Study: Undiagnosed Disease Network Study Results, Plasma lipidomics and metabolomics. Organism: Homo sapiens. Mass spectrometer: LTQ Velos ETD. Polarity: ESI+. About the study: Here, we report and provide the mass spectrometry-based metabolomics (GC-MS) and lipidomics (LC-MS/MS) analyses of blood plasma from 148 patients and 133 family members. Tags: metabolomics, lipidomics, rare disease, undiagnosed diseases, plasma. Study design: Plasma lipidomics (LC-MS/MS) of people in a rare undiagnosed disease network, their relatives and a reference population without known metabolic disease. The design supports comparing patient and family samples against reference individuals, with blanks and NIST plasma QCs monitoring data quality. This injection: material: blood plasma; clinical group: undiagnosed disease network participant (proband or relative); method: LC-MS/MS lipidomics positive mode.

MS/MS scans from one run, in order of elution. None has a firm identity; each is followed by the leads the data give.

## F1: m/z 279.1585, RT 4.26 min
95.0853 2%
149.0230 100% C8H5O3+
261.2234 3%
279.1551 5%
Annotation: [M+H]+ of C16H22O4; a weak lead is Dibutyl phthalate, CCCCOC(=O)c1ccccc1C(=O)OCCCC or something close to it. Likely class: Benzene and substituted derivatives. (p = 0.52).
Candidates for C16H22O4 [M+H]+, with the chance of each: Dibutyl phthalate, CCCCOC(=O)c1ccccc1C(=O)OCCCC, p=0.52; Diisobutyl phthalate, CC(C)COC(=O)c1ccccc1C(=O)OCC(C)C, p=0.07; MEHP, CCCCC(CC)COC(=O)c1ccccc1C(=O)O, p=0.05; other, p=0.36

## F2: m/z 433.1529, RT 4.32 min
117.0098 21%
147.0204 11% C5H8O3P+
165.0311 3% C5H10O4P+
175.0152 3% C6H8O4P+
231.0778 2%
241.0625 2%
244.9973 4% C5H11O7P2+
321.0283 23% C11H15O7P2+
347.0804 5% C14H21O6P2+ loss of C5H10O
377.0909 57% C15H23O7P2+ loss of C4H8
433.1535 100% precursor
Annotation: Tentative composition C19H31O7P2+. (p = 0.54).
Candidates for C19H30O7P2 [M+H]+, with the chance of each: CC(C)(C)c1ccc(OP2(=O)OCC3(COP(=O)(O)C3)CO2)c(C(C)(C)C)c1 (in silico), p=0.16; other, p=0.84

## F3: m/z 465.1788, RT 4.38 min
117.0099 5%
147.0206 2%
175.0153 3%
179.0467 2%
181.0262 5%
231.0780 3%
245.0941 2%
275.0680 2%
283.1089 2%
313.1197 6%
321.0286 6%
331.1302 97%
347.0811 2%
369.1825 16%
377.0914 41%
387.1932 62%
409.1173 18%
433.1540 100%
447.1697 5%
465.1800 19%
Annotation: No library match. Ranked ion formulas (unconfirmed): C20H35O8P2+, score 0.63. The first would be C20H34O8P2 as [M+H]+. Assuming C20H35O8P2+: fragments: 447.1697 C20H33O7P2+, 433.1540 C19H31O7P2+, 409.1173 C16H27O8P2+, 377.0914 C15H23O7P2+, 369.1825 C19H30O5P+, 321.0286 C11H15O7P2+, 313.1197 C15H22O5P+, 181.0262 C5H10O5P+. Losses from the precursor: CH4O to 433.1540, C4H8 to 409.1173.

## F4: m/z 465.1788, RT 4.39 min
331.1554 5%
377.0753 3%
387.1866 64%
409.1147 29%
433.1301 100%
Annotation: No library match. Ranked ion formulas (unconfirmed): C29H25N2O4+, score 0.30.

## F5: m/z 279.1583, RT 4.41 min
123.1172 3%
149.0231 100% C8H5O3+
260.8607 2%
279.1561 3% precursor
Annotation: [M+H]+ of C16H22O4; a weak lead is Dibutyl phthalate, CCCCOC(=O)c1ccccc1C(=O)OCCCC or something close to it. Likely class: Benzene and substituted derivatives. (p = 0.52).
Candidates for C16H22O4 [M+H]+, with the chance of each: Dibutyl phthalate, CCCCOC(=O)c1ccccc1C(=O)OCCCC, p=0.52; Diisobutyl phthalate, CC(C)COC(=O)c1ccccc1C(=O)OCC(C)C, p=0.07; MEHP, CCCCC(CC)COC(=O)c1ccccc1C(=O)O, p=0.05; other, p=0.36

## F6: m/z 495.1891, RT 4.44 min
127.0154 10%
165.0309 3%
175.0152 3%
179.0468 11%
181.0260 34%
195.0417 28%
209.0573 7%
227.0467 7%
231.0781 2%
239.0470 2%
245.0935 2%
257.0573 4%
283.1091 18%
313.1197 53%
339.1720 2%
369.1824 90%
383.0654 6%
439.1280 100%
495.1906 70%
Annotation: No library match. Ranked ion formulas (unconfirmed): C21H37O9P2+, score 0.82. The first would be C21H36O9P2 as [M+H]+. Assuming C21H37O9P2+: main product ions: 439.1280 C17H29O9P2+, 383.0654 C13H21O9P2+, 369.1824 C19H30O5P+, 313.1197 C15H22O5P+, 283.1091 C14H20O4P+, 227.0467 C10H12O4P+, 209.0573 C7H14O5P+, 195.0417 C6H12O5P+, 181.0260 C5H10O5P+, 179.0468 C6H12O4P+, 127.0154 C2H8O4P+. Losses from the precursor: C4H8 to 439.1280.

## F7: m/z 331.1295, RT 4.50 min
101.0594 6% C5H9O2+
175.0152 60% C6H8O4P+
181.0259 2%
186.0579 2%
227.0466 5% C10H12O4P+
231.0778 20% C10H16O4P+
275.0677 17% C11H16O6P+ loss of C4H8
331.1299 100% precursor
Annotation: Tentative composition C15H24O6P+. (p = 0.50).
Candidates for C15H23O6P [M+H]+, with the chance of each: CCCCOP(=O)(OCC1(CO)COC1)Oc1ccccc1 (in silico), p=0.15; other, p=0.85

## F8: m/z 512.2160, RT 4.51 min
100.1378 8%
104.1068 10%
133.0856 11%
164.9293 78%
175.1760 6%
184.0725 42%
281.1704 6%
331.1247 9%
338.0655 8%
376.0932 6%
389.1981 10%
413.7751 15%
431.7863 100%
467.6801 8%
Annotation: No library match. No formula scored well. Fragments with one fitting formula: 133.0856 C6H13O3+, 104.1068 C5H14NO+.

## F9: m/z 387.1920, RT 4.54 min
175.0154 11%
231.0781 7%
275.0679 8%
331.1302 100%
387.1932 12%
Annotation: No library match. Ranked ion formulas (unconfirmed): C19H32O6P+, score 0.56; C24H28NaO3+, score 0.09. Assuming C19H32O6P+: fragment formulas: 331.1302 C15H24O6P+, 275.0679 C11H16O6P+, 231.0781 C10H16O4P+, 175.0154 C6H8O4P+. Losses from the precursor: C4H8 to 331.1302.

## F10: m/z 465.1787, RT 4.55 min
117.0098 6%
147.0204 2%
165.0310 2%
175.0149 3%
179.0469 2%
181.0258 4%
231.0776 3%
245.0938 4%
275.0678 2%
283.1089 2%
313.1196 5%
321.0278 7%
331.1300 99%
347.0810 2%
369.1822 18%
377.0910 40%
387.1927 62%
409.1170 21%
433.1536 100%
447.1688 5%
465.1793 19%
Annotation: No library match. Ranked ion formulas (unconfirmed): C20H35O8P2+, score 0.65. The first would be C20H34O8P2 as [M+H]+. Assuming C20H35O8P2+: main product ions: 447.1688 C20H33O7P2+, 433.1536 C19H31O7P2+, 409.1170 C16H27O8P2+, 377.0910 C15H23O7P2+, 369.1822 C19H30O5P+, 321.0278 C11H15O7P2+, 313.1196 C15H22O5P+, 245.0938 C11H18O4P+, 181.0258 C5H10O5P+. Losses from the precursor: CH4O to 433.1536, C4H8 to 409.1170.

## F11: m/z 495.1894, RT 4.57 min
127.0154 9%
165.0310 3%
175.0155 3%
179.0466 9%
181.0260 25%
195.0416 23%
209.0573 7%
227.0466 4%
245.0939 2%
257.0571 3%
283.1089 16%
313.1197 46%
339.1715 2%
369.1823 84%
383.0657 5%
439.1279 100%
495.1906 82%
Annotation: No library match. Ranked ion formulas (unconfirmed): C21H37O9P2+, score 0.82. The first would be C21H36O9P2 as [M+H]+. Assuming C21H37O9P2+: fragment formulas: 439.1279 C17H29O9P2+, 383.0657 C13H21O9P2+, 369.1823 C19H30O5P+, 313.1197 C15H22O5P+, 283.1089 C14H20O4P+, 227.0466 C10H12O4P+, 209.0573 C7H14O5P+, 195.0416 C6H12O5P+, 181.0260 C5H10O5P+, 179.0466 C6H12O4P+, 127.0154 C2H8O4P+. Losses from the precursor: C4H8 to 439.1279.

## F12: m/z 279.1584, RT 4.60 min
95.0852 2%
109.1009 3%
123.1159 2%
128.1072 3%
147.1176 2%
149.0230 100% C8H5O3+
165.0730 7%
195.0799 6% C14H11O+ loss of C2H12O3
223.0749 33%
233.0602 4%
251.0698 13%
261.2204 3%
279.1578 3% precursor
Annotation: Ion formula C16H23O4+; adduct and structure open. Likely class: Benzene and substituted derivatives. A better scan would help confirm this. (p = 0.96).
Candidates for C16H22O4 [M+H]+, with the chance of each: MEHP, CCCCC(CC)COC(=O)c1ccccc1C(=O)O, p=0.08; Diisobutyl phthalate, CC(C)COC(=O)c1ccccc1C(=O)OCC(C)C, p=0.07; Dibutyl phthalate, CCCCOC(=O)c1ccccc1C(=O)OCCCC, p=0.06; Octyl hydrogen phthalate, CCCCCCCCOC(=O)c1ccccc1C(=O)O, p=0.05; other, p=0.74

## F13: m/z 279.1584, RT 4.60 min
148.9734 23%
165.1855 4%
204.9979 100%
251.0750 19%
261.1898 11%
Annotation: Ion formula C16H23O4+; adduct and structure open. A better scan would help confirm this. Some main peaks are unassigned, so the spectrum may be mixed.

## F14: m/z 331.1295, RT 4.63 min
101.0594 6% C5H9O2+
175.0152 61% C6H8O4P+
181.0259 2%
227.0466 5% C10H12O4P+
231.0779 20% C10H16O4P+
275.0677 17% C11H16O6P+ loss of C4H8
331.1299 100% precursor
Annotation: Tentative composition C15H24O6P+. (p = 0.50).
Candidates for C15H23O6P [M+H]+, with the chance of each: CCCCOP(=O)(OCC1(CO)COC1)Oc1ccccc1 (in silico), p=0.15; other, p=0.85

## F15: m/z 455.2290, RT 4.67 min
95.0048 8%
96.9812 6%
177.2202 8%
191.1845 7%
192.9686 6%
233.8366 6%
237.9722 6%
249.9635 6%
296.9867 7%
331.1302 100% C18H15N6O+
355.8558 8%
358.8755 5%
387.1929 61% C22H23N6O+ loss of C3H4N2
437.2813 9%
437.3430 14%
Annotation: Likely formula C25H26N8O ([M+H]+, ion C25H27N8O+). A better scan would help confirm this. (p = 0.76)

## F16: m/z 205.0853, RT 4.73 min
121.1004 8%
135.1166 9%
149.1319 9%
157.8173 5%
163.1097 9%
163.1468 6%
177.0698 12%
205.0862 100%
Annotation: Tentative composition C12H13O3+. A better scan would help confirm this.
